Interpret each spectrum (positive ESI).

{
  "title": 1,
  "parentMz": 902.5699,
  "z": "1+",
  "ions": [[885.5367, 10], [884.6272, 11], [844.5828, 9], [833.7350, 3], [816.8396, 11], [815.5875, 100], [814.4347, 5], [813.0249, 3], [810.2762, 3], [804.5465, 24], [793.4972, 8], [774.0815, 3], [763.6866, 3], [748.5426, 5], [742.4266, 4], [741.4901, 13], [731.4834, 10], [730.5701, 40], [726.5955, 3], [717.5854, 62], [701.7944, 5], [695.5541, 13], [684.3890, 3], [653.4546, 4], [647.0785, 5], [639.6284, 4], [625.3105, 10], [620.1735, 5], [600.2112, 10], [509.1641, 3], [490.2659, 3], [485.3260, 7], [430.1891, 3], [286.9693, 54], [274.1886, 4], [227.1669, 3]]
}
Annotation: Composition C47H85NO13P+; not identified further. Another ion of the same compound would help confirm this. Observed at 44.5 min.

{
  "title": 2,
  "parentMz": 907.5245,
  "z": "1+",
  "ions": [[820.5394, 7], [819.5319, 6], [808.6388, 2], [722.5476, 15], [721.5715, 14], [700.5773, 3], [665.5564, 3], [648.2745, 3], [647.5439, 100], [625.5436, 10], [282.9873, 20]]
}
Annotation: Likely formula C47H81O13P ([M+Na]+, ion C47H81NaO13P+). A better scan would help confirm this. Observed at 44.5 min.
Peak formulas, by exact mass: 647.5439 = C37H75O8+; 721.5715 = C45H78NaO5+

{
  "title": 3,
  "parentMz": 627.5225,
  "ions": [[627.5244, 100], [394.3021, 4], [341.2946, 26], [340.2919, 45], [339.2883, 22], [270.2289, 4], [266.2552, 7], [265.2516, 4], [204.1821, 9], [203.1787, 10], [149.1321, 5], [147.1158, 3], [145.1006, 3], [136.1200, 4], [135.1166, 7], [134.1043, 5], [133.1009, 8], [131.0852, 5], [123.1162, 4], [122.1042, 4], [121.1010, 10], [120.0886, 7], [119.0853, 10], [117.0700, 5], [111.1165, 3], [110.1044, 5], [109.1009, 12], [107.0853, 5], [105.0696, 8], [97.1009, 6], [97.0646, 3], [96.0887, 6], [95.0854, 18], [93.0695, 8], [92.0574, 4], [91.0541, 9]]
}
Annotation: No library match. Formula: undetermined. Low-mass fragments fit 149.1321 C11H17+, 145.1006 C11H13+, 135.1166 C10H15+, 133.1009 C10H13+, 131.0852 C10H11+, 123.1162 C9H15+, 121.1010 C9H13+, 119.0853 C9H11+, 117.0700 C9H9+, 111.1165 C8H15+, 109.1009 C8H13+, 107.0853 C8H11+, 105.0696 C8H9+, 97.1009 C7H13+, 97.0646 C6H9O+, 95.0854 C7H11+, 93.0695 C7H9+, 91.0541 C7H7+. Possible markers: 91.0541 (benzyl or tropylium). Observed at 44.6 min.

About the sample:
Sample origin: Mus musculus
MS platform: LTQ Orbitrap Velos
Study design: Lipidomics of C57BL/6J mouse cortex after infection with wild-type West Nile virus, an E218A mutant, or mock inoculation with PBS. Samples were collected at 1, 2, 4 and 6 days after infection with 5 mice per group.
Treatment: mock (PBS)
Time: 6 days
Method: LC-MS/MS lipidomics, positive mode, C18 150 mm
Strain: C57BL/6J
Material: brain cortex
Extract: MPLEx chloroform/methanol, lipid phase
Dataset: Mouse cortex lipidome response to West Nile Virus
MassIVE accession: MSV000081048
